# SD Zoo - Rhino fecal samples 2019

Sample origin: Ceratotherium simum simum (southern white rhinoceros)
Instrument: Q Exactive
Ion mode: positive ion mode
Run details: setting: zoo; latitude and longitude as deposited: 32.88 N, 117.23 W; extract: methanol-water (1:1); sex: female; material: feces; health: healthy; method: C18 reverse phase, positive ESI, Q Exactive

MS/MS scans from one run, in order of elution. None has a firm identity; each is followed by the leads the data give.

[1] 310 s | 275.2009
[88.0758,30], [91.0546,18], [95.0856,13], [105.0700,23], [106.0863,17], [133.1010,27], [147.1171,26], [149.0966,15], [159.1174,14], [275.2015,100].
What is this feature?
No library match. No formula scored well. Low-mass fragments fit 159.1174 C12H15+, 149.0966 C10H13O+, 147.1171 C11H15+, 133.1010 C10H13+, 105.0700 C8H9+, 95.0856 C7H11+, 91.0546 C7H7+.

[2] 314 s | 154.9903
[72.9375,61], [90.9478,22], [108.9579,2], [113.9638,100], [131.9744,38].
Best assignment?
Likely inorganic or metal-containing ion.

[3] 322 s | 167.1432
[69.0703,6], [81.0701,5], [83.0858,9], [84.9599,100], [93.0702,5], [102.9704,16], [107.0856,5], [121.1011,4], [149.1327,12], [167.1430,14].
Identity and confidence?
The ion is C11H19O+. Some main peaks are unassigned, so the spectrum may be mixed.

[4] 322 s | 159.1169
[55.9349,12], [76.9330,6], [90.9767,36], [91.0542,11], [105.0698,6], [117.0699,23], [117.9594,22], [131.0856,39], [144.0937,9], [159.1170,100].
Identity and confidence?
The ion is C12H15+. A better scan would help confirm this.
Peak formulas, by exact mass: 91.0542 C7H7+ (C5H8 lost); 105.0698 C8H9+ (C4H6 lost); 117.0699 C9H9+ (C3H6 lost); 131.0856 C10H11+ (C2H4 lost); 144.0937 C11H12+•; 159.1170 precursor

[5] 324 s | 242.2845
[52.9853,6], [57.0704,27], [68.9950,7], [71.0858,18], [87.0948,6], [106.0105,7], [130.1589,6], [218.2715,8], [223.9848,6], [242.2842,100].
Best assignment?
The ion is C16H36N+. A better scan would help confirm this.
Peak formulas, by exact mass: 57.0704 C4H9+; 71.0858 C5H11+; 130.1589 C8H20N+; 242.2842 precursor

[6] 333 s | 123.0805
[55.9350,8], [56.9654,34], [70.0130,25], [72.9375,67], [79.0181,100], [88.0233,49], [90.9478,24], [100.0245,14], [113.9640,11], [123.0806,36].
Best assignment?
C8H11O+; most likely C8H10O as [M+H]+. No structure assigned. Some main peaks are unassigned, so the spectrum may be mixed.

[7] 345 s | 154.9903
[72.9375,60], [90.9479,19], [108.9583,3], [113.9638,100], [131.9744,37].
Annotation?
Likely inorganic or metal-containing ion.

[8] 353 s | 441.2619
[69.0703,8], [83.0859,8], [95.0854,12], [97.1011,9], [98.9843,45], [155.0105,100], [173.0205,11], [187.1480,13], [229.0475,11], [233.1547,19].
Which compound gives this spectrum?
Tentatively the lipid LPG O-14:1 (C20H41O8P, [M+H]+).
Peak formulas, by exact mass: 69.0703 C5H9+; 83.0859 C6H11+; 95.0854 C7H11+; 97.1011 C7H13+; 98.9843 H4O4P+; 155.0105 C3H8O5P+; 173.0205 C3H10O6P+; 187.1480 C14H19+; 229.0475 C6H14O7P+; 233.1547 C15H21O2+

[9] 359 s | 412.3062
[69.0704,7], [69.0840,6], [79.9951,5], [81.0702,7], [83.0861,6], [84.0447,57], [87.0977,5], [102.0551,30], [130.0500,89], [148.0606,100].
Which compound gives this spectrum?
Tentatively the lipid FA 18:1 amide of glutamic acid (C23H41NO5, [M+H]+).
Peak formulas, by exact mass: 69.0704 C5H9+; 81.0702 C6H9+; 83.0861 C6H11+; 84.0447 C4H6NO+; 102.0551 C4H8NO2+; 130.0500 C5H8NO3+; 148.0606 C5H10NO4+

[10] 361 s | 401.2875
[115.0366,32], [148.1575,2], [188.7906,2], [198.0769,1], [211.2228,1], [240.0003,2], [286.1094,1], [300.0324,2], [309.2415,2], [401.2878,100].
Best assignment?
C20H42NaO6+; most likely C20H42O6 as [M+Na]+. No structure assigned. A better scan would help confirm this.
Peak formulas, by exact mass: 115.0366 C3H8NaO3+; 401.2878 precursor

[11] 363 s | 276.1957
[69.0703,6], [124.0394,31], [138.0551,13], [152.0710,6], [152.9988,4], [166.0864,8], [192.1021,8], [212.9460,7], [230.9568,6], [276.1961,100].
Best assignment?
C17H26NO2+; most likely C17H25NO2 as [M+H]+. No structure assigned.
Chance of each structure for C17H25NO2 [M+H]+: CCC1Oc2cc[nH]c(=O)c2C2C(C)CC(C)CC12C (0.20); CC1CC(C)C2c3c(ccn(O)c3=O)CC(C)C2(C)C1 (0.09); other (0.71)
Peak formulas, by exact mass: 69.0703 C5H9+; 124.0394 C6H6NO2+; 138.0551 C7H8NO2+; 152.0710 C8H10NO2+; 166.0864 C9H12NO2+; 192.1021 C11H14NO2+ (C6H12 lost); 276.1961 precursor

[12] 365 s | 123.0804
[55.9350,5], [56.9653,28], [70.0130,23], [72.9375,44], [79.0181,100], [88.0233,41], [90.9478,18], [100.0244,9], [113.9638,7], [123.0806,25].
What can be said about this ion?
C8H11O+; most likely C8H10O as [M+H]+. No structure assigned. Some main peaks are unassigned, so the spectrum may be mixed.

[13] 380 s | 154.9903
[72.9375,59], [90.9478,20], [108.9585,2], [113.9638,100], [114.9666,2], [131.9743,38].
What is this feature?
Likely inorganic or metal-containing ion.

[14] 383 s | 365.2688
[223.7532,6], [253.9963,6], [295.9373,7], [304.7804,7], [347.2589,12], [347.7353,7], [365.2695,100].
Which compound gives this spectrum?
Tentative composition C22H37O4+.

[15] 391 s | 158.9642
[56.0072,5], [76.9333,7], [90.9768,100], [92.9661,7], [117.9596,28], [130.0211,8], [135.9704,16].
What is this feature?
Likely inorganic or metal-containing ion.

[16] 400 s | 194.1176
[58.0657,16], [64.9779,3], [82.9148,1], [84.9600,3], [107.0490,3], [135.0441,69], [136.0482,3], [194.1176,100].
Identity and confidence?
[M]+ of C11H16NO2; best candidate, uncertain: (4-carboxyphenyl)methyl-trimethylazanium, C[N+](C)(C)Cc1ccc(C(=O)O)cc1.
Chance of each structure for C11H16NO2 [M]+: (4-carboxyphenyl)methyl-trimethylazanium, C[N+](C)(C)Cc1ccc(C(=O)O)cc1 (0.57); (3-carboxyphenyl)methyl-trimethylazanium, C[N+](C)(C)Cc1cccc(C(=O)O)c1 (0.06); other (0.37)
Peak formulas, by exact mass: 58.0657 C3H8N+; 107.0490 C7H7O+ (C4H9NO lost); 135.0441 C8H7O2+ (C3H9N lost); 194.1176 precursor

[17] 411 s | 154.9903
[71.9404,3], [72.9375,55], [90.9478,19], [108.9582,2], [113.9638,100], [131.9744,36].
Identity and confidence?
Likely inorganic or metal-containing ion.

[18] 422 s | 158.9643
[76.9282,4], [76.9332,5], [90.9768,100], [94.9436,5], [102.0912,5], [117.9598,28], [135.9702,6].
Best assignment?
Likely inorganic or metal-containing ion.

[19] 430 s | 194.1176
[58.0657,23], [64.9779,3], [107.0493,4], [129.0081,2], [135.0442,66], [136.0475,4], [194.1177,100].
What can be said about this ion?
[M]+ of C11H16NO2; best candidate, uncertain: (4-carboxyphenyl)methyl-trimethylazanium, C[N+](C)(C)Cc1ccc(C(=O)O)cc1.
Chance of each structure for C11H16NO2 [M]+: (4-carboxyphenyl)methyl-trimethylazanium, C[N+](C)(C)Cc1ccc(C(=O)O)cc1 (0.58); (3-carboxyphenyl)methyl-trimethylazanium, C[N+](C)(C)Cc1cccc(C(=O)O)c1 (0.06); other (0.36)
Peak formulas, by exact mass: 58.0657 C3H8N+; 107.0493 C7H7O+ (C4H9NO lost); 135.0442 C8H7O2+ (C3H9N lost); 194.1177 precursor

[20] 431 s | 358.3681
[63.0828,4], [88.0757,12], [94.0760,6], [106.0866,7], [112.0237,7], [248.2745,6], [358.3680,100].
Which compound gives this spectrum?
The ion is C22H48NO2+.

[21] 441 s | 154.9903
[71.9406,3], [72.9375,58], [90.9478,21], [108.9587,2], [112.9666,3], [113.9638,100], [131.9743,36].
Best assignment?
Likely inorganic or metal-containing ion.

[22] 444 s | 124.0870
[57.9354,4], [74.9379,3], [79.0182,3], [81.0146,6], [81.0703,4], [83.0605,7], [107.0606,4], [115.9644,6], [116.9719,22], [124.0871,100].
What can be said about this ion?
The ion is C6H10N3+.

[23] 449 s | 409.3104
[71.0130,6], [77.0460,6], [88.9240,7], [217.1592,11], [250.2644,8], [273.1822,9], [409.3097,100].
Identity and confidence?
Tentative composition C28H41O2+.

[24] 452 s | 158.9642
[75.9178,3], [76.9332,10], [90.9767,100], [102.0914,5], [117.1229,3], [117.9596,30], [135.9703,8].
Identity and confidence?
Likely inorganic or metal-containing ion.

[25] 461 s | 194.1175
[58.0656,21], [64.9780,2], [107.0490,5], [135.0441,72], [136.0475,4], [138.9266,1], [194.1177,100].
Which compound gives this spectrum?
[M]+ of C11H16NO2; best candidate, uncertain: (4-carboxyphenyl)methyl-trimethylazanium, C[N+](C)(C)Cc1ccc(C(=O)O)cc1.
Chance of each structure for C11H16NO2 [M]+: (4-carboxyphenyl)methyl-trimethylazanium, C[N+](C)(C)Cc1ccc(C(=O)O)cc1 (0.58); (3-carboxyphenyl)methyl-trimethylazanium, C[N+](C)(C)Cc1cccc(C(=O)O)c1 (0.06); other (0.36)
Peak formulas, by exact mass: 58.0656 C3H8N+; 107.0490 C7H7O+ (C4H9NO lost); 135.0441 C8H7O2+ (C3H9N lost); 194.1177 precursor

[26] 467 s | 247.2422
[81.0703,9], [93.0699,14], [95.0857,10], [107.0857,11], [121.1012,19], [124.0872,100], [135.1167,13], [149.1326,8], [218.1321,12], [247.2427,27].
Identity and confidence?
The ion is C18H31+. A better scan would help confirm this. Some main peaks are unassigned, so the spectrum may be mixed.

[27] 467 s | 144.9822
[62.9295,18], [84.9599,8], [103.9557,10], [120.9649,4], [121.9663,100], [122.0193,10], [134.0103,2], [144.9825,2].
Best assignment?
Likely inorganic or metal-containing ion.

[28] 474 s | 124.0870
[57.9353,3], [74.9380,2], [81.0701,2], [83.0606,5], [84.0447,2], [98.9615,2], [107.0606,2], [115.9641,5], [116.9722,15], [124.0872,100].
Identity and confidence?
The ion is C6H10N3+.

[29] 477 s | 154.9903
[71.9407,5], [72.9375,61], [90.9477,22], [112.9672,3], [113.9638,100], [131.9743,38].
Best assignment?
Likely inorganic or metal-containing ion.

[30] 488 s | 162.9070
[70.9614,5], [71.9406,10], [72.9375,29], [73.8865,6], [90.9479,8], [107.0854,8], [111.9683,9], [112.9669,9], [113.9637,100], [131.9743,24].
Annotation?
Likely inorganic or metal-containing ion.
